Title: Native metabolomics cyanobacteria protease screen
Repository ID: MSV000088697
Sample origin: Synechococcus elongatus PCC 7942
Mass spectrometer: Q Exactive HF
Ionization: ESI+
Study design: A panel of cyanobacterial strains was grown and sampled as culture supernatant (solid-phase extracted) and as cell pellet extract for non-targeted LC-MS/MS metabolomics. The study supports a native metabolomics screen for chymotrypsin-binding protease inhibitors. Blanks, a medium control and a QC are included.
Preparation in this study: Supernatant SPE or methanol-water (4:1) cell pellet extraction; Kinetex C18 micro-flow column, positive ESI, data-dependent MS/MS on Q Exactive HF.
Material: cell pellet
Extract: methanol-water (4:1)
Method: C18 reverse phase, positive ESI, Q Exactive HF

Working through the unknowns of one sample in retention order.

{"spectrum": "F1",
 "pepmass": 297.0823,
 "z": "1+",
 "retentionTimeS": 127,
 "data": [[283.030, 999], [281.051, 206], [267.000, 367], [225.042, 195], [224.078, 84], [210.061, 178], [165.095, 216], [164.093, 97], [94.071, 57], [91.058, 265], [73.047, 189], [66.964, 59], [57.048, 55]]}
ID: Likely iron adduct ion: FeC10H25O4S+. Estimated probability 0.68.

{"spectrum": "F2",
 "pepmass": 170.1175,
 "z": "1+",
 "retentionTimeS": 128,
 "data": [[170.117, 594, "precursor"], [164.984, 999], [152.107, 324, "C9H14NO+"], [146.973, 276], [131.974, 87], [124.112, 96, "C8H14N+"], [114.128, 48, "C7H16N+"], [114.055, 346, "C5H8NO2+"], [113.964, 165], [102.055, 131, "C4H8NO2+"], [96.045, 274, "C5H6NO+"], [93.058, 198, "C6H7N+•"], [92.050, 221, "C6H6N+"], [90.948, 124], [86.097, 474, "C5H12N+"], [85.029, 346, "C4H5O2+"], [84.045, 773, "C4H6NO+"], [72.938, 142], [69.070, 516, "C5H9+"], [68.050, 183, "C4H6N+"]]}
ID: Composition C9H16NO2+; not identified further. Estimated probability 0.96.

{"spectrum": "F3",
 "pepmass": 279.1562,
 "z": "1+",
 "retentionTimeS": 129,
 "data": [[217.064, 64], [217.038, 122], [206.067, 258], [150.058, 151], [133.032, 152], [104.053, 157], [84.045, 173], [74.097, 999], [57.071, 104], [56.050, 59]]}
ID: Fragments with one fitting formula: 84.045 C4H6NO+, 74.097 C4H12N+. Commonly read as 84.045 (glutamate or glutamine fragment), though other structures fit. Candidate ion formulas, none certain: C12H27N2OS2+ (43% of fragment height).

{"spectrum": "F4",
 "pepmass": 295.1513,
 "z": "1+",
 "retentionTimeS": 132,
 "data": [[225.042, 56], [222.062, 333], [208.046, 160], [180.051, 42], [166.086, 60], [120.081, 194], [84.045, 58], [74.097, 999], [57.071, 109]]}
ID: Fragments with one fitting formula: 120.081 C8H10N+, 84.045 C4H6NO+, 74.097 C4H12N+, 57.071 C4H9+. Commonly read as 120.081 (phenylalanine immonium), though other structures fit.

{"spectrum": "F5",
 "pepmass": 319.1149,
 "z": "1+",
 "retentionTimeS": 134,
 "data": [[319.115, 194, "precursor"], [301.104, 999, "C15H18NaO5+"], [280.054, 58], [273.110, 154, "C14H18NaO4+"], [259.093, 871], [224.274, 96], [217.083, 83, "C11H14NaO3+"], [126.946, 58], [92.060, 49], [78.938, 45], [74.007, 61]]}
ID: Best ion formula, uncertain: C15H20NaO6+. Estimated probability 0.72.

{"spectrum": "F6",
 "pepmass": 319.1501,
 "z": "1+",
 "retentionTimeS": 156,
 "data": [[283.202, 47], [278.024, 41], [273.108, 100, "C11H17N2O6+"], [259.128, 50], [231.096, 67], [229.118, 114], [227.104, 70, "C10H15N2O4+"], [172.060, 86, "C7H10NO4+"], [170.081, 232, "C8H12NO3+"], [168.065, 110, "C8H10NO3+"], [148.097, 397, "C6H14NO3+"], [140.071, 57, "C7H10NO2+"], [130.050, 999, "C5H8NO3+"], [102.092, 578, "C5H12NO+"], [102.055, 186, "C4H8NO2+"], [84.045, 240, "C4H6NO+"], [74.061, 52, "C3H8NO+"], [58.066, 141, "C3H8N+"], [56.050, 84, "C3H6N+"]]}
ID: Ion C13H23N2O7+, likely [M+H]+ of C13H22N2O7; structure open. Estimated probability 0.87.

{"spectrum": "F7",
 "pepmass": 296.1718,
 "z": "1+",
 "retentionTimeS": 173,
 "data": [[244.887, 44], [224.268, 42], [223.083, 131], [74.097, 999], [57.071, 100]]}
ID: Fragments with one fitting formula: 74.097 C4H12N+.

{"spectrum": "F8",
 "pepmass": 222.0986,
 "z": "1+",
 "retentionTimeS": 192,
 "data": [[222.099, 282, "precursor"], [166.072, 115, "C6H8N5O+"], [165.064, 999, "C6H7N5O+•"]]}
ID: [M+H]+ of C9H11N5O2; best candidate, uncertain: Isosepiapterin, CCC(=O)C1=Nc2c([nH]c(N)nc2=O)NC1. Estimated probability 0.54.
Possible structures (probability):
Isosepiapterin, CCC(=O)C1=Nc2c([nH]c(N)nc2=O)NC1 as [M+H]+: 0.54
Dihydrobiopterin, CC(O)C(O)C1=Nc2c([nH]c(N)nc2=O)NC1 as [M+H-H2O]+: 0.03
none of these: 0.43

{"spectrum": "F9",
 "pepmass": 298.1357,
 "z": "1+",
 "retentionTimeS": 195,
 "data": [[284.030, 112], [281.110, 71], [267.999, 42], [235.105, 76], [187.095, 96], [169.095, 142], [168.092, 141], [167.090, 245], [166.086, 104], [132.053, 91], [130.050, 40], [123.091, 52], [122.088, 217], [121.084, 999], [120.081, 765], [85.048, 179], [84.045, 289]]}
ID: Fragments with one fitting formula: 120.081 C8H10N+, 84.045 C4H6NO+. Commonly read as 120.081 (phenylalanine immonium), 84.045 (glutamate or glutamine fragment), though other structures fit.

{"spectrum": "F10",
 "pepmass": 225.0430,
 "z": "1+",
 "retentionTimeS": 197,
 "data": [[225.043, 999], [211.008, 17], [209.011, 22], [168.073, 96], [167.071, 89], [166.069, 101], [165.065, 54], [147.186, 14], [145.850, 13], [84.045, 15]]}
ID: Fragments with one fitting formula: 84.045 C4H6NO+.

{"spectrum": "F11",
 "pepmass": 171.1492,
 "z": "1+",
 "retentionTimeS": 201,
 "data": [[171.149, 871, "precursor"], [136.038, 43], [89.071, 999, "C3H9N2O+"], [83.086, 229, "C6H11+"], [72.045, 896, "C3H6NO+"], [55.055, 89, "C4H7+"]]}
ID: Ion C9H19N2O+, likely [M+H]+ of C9H18N2O; structure open. Estimated probability 0.89.
Possible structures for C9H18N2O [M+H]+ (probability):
3-Cyclohexyl-1,1-dimethylurea, CN(C)C(=O)NC1CCCCC1: 0.28
none of these: 0.72

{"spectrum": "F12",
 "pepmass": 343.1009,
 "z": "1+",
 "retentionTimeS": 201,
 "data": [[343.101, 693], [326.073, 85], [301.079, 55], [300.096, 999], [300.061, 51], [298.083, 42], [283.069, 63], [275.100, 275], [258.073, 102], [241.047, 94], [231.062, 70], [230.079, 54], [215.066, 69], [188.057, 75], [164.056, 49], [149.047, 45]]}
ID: Mass differences fit HNCO to 300.096. Candidate ion formulas, none certain: C9H20N4O8P+ (75% of fragment height); C14H16N4NaO5+ (69% of fragment height).

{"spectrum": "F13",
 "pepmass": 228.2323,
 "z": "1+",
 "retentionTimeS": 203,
 "data": [[228.232, 999, "precursor"], [224.271, 34], [116.107, 39, "C6H14NO+"], [71.086, 44, "C5H11+"], [60.045, 65, "C2H6NO+"], [57.071, 46, "C4H9+"]]}
ID: Ion C14H30NO+, likely [M+H]+ of C14H29NO; structure open. Estimated probability 0.85.
Possible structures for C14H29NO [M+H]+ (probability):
Tetradecanamide, CCCCCCCCCCCCCC(N)=O: 0.32
none of these: 0.68

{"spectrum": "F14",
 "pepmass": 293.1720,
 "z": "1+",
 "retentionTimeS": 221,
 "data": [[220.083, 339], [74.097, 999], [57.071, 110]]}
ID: Fragments with one fitting formula: 74.097 C4H12N+.

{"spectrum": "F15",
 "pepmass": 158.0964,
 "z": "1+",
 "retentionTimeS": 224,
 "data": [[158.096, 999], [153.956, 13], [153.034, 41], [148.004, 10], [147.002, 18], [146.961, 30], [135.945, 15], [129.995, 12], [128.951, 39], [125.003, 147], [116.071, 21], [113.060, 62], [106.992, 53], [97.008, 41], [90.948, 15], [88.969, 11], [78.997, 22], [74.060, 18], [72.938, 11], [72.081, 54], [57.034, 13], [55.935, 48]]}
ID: No confident match or formula.

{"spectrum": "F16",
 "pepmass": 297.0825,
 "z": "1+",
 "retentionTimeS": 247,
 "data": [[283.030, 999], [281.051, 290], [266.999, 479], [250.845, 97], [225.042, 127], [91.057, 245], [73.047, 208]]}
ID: Likely iron adduct ion: FeC10H25O4S+. Estimated probability 0.68.

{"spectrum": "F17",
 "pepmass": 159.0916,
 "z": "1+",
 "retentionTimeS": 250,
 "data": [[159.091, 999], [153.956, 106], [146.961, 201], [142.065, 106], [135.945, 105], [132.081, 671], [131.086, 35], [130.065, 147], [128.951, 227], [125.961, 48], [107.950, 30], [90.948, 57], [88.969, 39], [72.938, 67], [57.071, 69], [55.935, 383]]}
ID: Composition C10H11N2+; not identified further.

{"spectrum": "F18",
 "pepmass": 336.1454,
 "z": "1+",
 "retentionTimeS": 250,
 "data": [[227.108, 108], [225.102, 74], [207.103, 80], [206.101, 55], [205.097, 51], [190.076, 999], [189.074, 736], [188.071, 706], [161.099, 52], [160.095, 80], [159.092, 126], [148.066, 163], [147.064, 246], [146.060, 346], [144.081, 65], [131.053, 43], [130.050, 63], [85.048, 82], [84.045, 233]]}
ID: Fragments with one fitting formula: 159.092 C10H11N2+, 144.081 C10H10N+, 130.050 C5H8NO3+, 84.045 C4H6NO+. Commonly read as 84.045 (glutamate or glutamine fragment), though other structures fit.

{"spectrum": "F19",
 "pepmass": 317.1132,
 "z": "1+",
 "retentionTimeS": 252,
 "data": [[317.111, 92, "precursor"], [271.107, 67], [225.102, 49, "C14H13N2O+"], [188.071, 999, "C11H10NO2+"], [170.060, 57, "C11H8NO+"], [159.092, 182, "C10H11N2+"], [146.060, 804, "C9H8NO+"], [144.081, 134, "C10H10N+"], [130.050, 506, "C5H8NO3+"], [118.065, 79, "C8H8N+"]]}
ID: [M+H-H2O]+ of C16H18N2O6; best candidate, uncertain: O=C(O)CCC(NC(Cc1c[nH]c2ccccc12)C(=O)O)C(=O)O. Estimated probability 0.54.
Possible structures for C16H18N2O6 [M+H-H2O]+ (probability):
O=C(O)CCC(NC(Cc1c[nH]c2ccccc12)C(=O)O)C(=O)O: 0.54
O=C(CCC(O)C(=O)O)NC(Cc1c[nH]c2ccccc12)C(=O)O: 0.09
none of these: 0.37

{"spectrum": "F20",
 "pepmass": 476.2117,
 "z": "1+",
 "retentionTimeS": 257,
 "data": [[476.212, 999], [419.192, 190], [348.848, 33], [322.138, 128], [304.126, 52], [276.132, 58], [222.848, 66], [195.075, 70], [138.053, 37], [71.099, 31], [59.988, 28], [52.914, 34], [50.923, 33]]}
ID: Ion C20H31N5NaO7+, likely [M+Na]+ of C20H31N5O7; structure open.

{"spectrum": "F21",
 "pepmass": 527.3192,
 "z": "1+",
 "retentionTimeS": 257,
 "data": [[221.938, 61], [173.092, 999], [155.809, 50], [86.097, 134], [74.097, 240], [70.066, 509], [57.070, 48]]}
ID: Fragments with one fitting formula: 173.092 C7H13N2O3+, 86.097 C5H12N+, 74.097 C4H12N+, 70.066 C4H8N+. Commonly read as 70.066 (proline immonium), though other structures fit.

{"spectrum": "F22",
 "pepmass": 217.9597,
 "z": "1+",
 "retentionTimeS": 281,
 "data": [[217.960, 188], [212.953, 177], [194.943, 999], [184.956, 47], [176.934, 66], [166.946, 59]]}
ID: Reads as inorganic or metal-containing ion. Estimated probability 0.80.
